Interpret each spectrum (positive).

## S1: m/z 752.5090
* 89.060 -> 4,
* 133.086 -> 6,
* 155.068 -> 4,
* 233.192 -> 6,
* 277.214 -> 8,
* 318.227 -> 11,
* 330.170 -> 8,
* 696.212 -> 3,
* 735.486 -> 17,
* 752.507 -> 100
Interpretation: Best ion formula, uncertain: C38H74NO13+. This spectrum alone may not be enough to confirm it. Elutes at 423 s.

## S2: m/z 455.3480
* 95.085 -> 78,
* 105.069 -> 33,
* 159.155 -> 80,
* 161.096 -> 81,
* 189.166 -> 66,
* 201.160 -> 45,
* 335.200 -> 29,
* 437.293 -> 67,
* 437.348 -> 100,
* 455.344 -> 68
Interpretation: The ion is C30H47O3+. A better scan would help confirm this. Elutes at 423 s.

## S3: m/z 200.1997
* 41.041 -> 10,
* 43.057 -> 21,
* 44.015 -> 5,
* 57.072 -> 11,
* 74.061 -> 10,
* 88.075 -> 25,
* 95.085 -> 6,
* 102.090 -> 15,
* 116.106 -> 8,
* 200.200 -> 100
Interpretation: Fragment formulas: 102.090 C5H12NO+, 88.075 C4H10NO+, 74.061 C3H8NO+. [M+H]+ of C12H25NO; a weak lead is Dodecanamide, CCCCCCCCCCCC(N)=O or something close to it. Elutes at 424 s.
Ranked candidates for C12H25NO [M+H]+: Dodecanamide, CCCCCCCCCCCC(N)=O, p=0.61; something else, p=0.39

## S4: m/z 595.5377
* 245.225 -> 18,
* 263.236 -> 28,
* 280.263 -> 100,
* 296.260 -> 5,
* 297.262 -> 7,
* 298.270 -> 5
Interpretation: Main product ions: 280.263 C18H34NO+, 263.236 C18H31O+. Best ion formula, uncertain: C36H71N2O4+. Elutes at 425 s.

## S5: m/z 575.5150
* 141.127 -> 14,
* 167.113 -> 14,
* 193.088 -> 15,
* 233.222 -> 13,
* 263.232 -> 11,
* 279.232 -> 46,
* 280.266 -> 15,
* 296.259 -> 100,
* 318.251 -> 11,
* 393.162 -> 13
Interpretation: Tentative formulas, best first: C36H67N2O3+, score 0.31. Elutes at 426 s.

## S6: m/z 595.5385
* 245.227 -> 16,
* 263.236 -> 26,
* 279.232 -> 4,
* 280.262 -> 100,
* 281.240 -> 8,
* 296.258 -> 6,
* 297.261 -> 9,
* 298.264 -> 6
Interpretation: Peaks explained: 280.262 C18H34NO+, 263.236 C18H31O+. Best ion formula, uncertain: C36H71N2O4+. Elutes at 427 s.

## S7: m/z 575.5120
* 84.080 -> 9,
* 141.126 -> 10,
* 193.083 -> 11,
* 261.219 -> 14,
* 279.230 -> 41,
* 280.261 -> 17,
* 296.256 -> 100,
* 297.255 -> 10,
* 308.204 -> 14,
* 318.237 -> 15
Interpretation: By mass alone: 84.080 C5H10N+. Elutes at 428 s.

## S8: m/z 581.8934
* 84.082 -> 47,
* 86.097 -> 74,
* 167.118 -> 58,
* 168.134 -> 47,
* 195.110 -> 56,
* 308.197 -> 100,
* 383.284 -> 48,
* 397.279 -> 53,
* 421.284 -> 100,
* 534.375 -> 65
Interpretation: By mass alone: 86.097 C5H12N+, 84.082 C5H10N+. Often a marker: 86.097 (leucine or isoleucine immonium), 84.082 (lysine or pipecolate immonium); isomers are possible. Elutes at 429 s.

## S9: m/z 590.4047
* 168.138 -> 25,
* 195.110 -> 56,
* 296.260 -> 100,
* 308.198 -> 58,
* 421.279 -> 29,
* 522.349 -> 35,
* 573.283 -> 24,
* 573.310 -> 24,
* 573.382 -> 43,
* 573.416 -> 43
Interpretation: Neutral losses: NH3 to 573.382. Elutes at 429 s.

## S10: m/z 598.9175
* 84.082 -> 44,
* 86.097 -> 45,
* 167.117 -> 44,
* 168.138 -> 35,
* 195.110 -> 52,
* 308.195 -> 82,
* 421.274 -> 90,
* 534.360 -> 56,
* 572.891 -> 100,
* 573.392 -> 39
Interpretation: By mass alone: 86.097 C5H12N+, 84.082 C5H10N+. Often a marker: 86.097 (leucine or isoleucine immonium), 84.082 (lysine or pipecolate immonium); isomers are possible. Elutes at 431 s.

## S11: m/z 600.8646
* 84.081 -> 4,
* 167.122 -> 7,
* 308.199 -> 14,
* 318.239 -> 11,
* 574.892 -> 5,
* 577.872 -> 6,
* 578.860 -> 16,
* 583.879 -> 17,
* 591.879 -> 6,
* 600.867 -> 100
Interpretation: By mass alone: 84.081 C5H10N+. Often a marker: 84.081 (lysine or pipecolate immonium); isomers are possible. Elutes at 431 s.

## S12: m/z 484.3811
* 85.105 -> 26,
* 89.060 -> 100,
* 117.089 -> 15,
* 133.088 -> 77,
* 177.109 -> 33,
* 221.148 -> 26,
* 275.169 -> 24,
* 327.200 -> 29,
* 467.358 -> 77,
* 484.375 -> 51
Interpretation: Peaks explained: 467.358 C24H51O8+, 327.200 C14H31O8+, 133.088 C6H13O3+, 89.060 C4H9O2+. [M+NH4]+ of C24H50O8; a weak lead is CCCCCCCCCCOCCOCCOCCOCCOCCOCCOCCO or something close to it. Class: Organooxygen compounds. Elutes at 432 s.
Ranked candidates for C24H50O8 [M+NH4]+: CCCCCCCCCCOCCOCCOCCOCCOCCOCCOCCO, p=0.63; something else, p=0.37

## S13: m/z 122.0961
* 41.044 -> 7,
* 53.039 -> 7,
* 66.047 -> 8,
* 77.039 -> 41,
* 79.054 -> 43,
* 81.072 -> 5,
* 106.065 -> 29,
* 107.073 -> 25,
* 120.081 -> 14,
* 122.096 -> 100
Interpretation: Main product ions: 79.054 C6H7+, 77.039 C6H5+. Likely formula C8H11N ([M+H]+, ion C8H12N+). Elutes at 434 s.
Ranked candidates for C8H11N [M+H]+: 2,4,6-Trimethylpyridine, Cc1cc(C)nc(C)c1, p=0.10; 3,5-Xylidine, Cc1cc(C)cc(N)c1, p=0.04; 2,3-Xylidine, Cc1cccc(N)c1C, p=0.03; 2,4-Dimethylaniline, Cc1ccc(N)c(C)c1, p=0.03; something else, p=0.80

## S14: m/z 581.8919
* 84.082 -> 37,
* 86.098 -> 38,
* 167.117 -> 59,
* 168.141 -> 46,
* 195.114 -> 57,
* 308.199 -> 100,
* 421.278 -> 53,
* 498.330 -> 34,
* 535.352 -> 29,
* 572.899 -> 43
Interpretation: By mass alone: 86.098 C5H12N+, 84.082 C5H10N+. Often a marker: 86.098 (leucine or isoleucine immonium), 84.082 (lysine or pipecolate immonium); isomers are possible. Elutes at 435 s.

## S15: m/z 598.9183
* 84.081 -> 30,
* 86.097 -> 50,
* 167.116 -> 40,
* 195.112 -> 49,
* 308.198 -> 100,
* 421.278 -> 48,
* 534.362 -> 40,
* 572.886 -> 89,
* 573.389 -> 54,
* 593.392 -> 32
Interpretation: By mass alone: 86.097 C5H12N+, 84.081 C5H10N+. Often a marker: 86.097 (leucine or isoleucine immonium), 84.081 (lysine or pipecolate immonium); isomers are possible. Elutes at 435 s.

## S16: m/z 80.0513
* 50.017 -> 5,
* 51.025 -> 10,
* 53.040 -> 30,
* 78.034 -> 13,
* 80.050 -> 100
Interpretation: Neutral losses: HCN to 53.040. By mass alone: 53.040 C4H5+. Elutes at 435 s.

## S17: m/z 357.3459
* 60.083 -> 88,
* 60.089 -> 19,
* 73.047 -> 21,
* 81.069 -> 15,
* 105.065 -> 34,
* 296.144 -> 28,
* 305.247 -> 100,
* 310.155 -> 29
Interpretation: Best ion formula, uncertain: C21H45N2O2+. A better scan would help confirm this. Elutes at 437 s.

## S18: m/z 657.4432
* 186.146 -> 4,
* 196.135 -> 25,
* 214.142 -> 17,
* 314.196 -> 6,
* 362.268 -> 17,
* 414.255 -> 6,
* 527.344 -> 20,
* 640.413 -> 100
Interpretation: Assigned ions: 640.413 C33H58N3O9+, 314.196 C16H28NO5+, 196.135 C11H18NO2+. Tentatively Enniatin B, CC(C)C1OC(=O)C(C(C)C)N(C)C(=O)C(C(C)C)OC(=O)C(C(C)C)N(C)C(=O)C(C(C)C)OC(=O)C(C(C)C)N(C)C1=O (C33H57N3O9, [M+NH4]+). Class: Peptidomimetics. Elutes at 439 s.
Ranked candidates for C33H57N3O9 [M+NH4]+: Enniatin B, CC(C)C1OC(=O)C(C(C)C)N(C)C(=O)C(C(C)C)OC(=O)C(C(C)C)N(C)C(=O)C(C(C)C)OC(=O)C(C(C)C)N(C)C1=O, p=0.54; CCCC1OC(=O)C(C(C)C)N(C)C(=O)C(CCC)OC(=O)C(C(C)C)N(C)C(=O)C(CCC)OC(=O)C(C(C)C)N(C)C1=O, p=0.04; something else, p=0.42

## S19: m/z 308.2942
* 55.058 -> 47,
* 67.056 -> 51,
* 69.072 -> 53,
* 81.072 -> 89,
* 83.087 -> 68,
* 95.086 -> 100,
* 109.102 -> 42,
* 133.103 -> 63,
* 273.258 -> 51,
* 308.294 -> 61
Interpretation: Main product ions: 95.086 C7H11+, 83.087 C6H11+, 81.072 C6H9+. Tentatively the lipid FA 20:2 amide (C20H37NO, [M+H]+). Elutes at 440 s.

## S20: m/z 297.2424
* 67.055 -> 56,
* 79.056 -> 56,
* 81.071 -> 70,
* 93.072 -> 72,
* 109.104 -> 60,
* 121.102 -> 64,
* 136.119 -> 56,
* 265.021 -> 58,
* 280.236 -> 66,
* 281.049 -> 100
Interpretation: Peaks explained: 121.102 C9H13+, 93.072 C7H9+, 81.071 C6H9+, 79.056 C6H7+, 67.055 C5H7+. The ion is C18H33O3+. Some main peaks are unassigned, so the spectrum may be mixed. Elutes at 441 s.

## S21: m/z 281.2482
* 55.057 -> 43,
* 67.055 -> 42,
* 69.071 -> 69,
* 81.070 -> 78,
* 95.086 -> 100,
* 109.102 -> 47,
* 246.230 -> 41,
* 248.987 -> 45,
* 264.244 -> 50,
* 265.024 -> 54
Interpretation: Peaks explained: 109.102 C8H13+, 95.086 C7H11+, 81.070 C6H9+, 69.071 C5H9+. The ion is C18H33O2+. Elutes at 441 s.

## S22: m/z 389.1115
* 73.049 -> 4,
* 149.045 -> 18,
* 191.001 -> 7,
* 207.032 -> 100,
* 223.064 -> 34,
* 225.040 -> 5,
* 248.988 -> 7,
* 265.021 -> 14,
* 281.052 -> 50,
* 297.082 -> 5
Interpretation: Likely siloxane background ion. Elutes at 441 s.

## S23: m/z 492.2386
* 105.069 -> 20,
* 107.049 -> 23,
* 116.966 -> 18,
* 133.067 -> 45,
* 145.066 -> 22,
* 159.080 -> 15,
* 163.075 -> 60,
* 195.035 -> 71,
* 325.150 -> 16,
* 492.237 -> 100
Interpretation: Fragment formulas: 163.075 C10H11O2+, 145.066 C10H9O+, 107.049 C7H7O+. The ion is C29H34NO6+. Elutes at 441 s.

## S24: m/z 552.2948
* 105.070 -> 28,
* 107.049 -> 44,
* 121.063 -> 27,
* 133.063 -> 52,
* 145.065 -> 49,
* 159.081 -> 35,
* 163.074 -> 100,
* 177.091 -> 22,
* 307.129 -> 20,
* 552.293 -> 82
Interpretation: Best ion formula, uncertain: C32H42NO7+. A better scan would help confirm this. Elutes at 442 s.

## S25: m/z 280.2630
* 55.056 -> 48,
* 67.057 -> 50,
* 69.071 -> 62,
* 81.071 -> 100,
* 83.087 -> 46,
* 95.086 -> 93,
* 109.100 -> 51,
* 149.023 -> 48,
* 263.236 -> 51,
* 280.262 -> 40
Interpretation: Fragment formulas: 95.086 C7H11+, 81.071 C6H9+, 69.071 C5H9+. Tentatively the lipid FA 18:2 amide (C18H33NO, [M+H]+). Elutes at 443 s.

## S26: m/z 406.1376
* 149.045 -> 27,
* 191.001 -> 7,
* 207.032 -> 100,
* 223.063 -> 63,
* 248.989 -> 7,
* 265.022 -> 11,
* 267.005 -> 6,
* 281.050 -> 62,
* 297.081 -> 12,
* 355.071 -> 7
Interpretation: Likely siloxane background ion. Elutes at 443 s.

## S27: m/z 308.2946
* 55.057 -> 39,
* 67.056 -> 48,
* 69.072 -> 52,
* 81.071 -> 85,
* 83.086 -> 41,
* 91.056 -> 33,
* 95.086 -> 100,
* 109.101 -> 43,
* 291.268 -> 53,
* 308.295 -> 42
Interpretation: Fragment formulas: 291.268 C20H35O+, 109.101 C8H13+, 95.086 C7H11+, 91.056 C7H7+, 83.086 C6H11+, 81.071 C6H9+. Likely formula C20H37NO ([M+H]+, ion C20H38NO+). Elutes at 443 s.

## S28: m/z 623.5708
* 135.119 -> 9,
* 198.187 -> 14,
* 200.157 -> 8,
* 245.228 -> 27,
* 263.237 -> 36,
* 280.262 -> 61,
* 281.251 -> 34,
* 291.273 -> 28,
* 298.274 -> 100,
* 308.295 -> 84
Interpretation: No confident match or formula. Elutes at 443 s.

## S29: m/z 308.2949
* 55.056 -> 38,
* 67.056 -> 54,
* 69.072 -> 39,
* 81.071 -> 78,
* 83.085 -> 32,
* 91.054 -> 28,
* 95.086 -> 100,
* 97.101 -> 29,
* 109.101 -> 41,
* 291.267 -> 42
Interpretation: Likely formula C20H37NO ([M+H]+, ion C20H38NO+). Elutes at 444 s.

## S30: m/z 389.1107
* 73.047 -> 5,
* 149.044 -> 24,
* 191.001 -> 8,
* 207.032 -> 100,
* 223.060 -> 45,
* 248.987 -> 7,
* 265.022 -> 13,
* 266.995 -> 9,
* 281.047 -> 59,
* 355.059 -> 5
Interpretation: Likely siloxane background ion. Elutes at 445 s.

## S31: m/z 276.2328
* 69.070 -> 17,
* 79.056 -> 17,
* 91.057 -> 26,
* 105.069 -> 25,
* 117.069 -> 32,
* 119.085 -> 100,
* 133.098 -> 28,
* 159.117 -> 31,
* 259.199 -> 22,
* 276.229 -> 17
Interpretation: Fragments: 159.117 C12H15+, 119.085 C9H11+, 117.069 C9H9+, 105.069 C8H9+. Best ion formula, uncertain: C18H30NO+. Elutes at 447 s.

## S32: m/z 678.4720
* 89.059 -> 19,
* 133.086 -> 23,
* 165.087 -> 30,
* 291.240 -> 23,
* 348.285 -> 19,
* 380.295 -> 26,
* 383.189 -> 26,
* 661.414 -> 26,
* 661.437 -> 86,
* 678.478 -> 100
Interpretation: Best ion formula, uncertain: C35H68NO11+. A better scan would help confirm this. Elutes at 447 s.

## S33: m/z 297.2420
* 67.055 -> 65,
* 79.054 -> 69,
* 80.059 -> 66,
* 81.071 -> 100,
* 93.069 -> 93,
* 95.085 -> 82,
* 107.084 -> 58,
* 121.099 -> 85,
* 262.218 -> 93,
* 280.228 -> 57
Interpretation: Assigned ions: 107.084 C8H11+, 95.085 C7H11+, 93.069 C7H9+, 81.071 C6H9+, 79.054 C6H7+, 67.055 C5H7+. The ion is C18H33O3+. Some main peaks are unassigned, so the spectrum may be mixed. Elutes at 448 s.

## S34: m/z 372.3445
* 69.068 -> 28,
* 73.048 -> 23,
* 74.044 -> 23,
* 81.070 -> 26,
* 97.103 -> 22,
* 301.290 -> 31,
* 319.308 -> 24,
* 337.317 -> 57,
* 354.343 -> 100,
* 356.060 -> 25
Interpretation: Best ion formula, uncertain: C22H46NO3+. A better scan would help confirm this. Some main peaks are unassigned, so the spectrum may be mixed. Elutes at 448 s.

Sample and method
Source given for the study: unidentified soil organisms
Instrument: TripleTOF 5600
Sample: material: soil; method: positive mode, TripleTOF 5600
Project: Nitrogen deposition soil samples
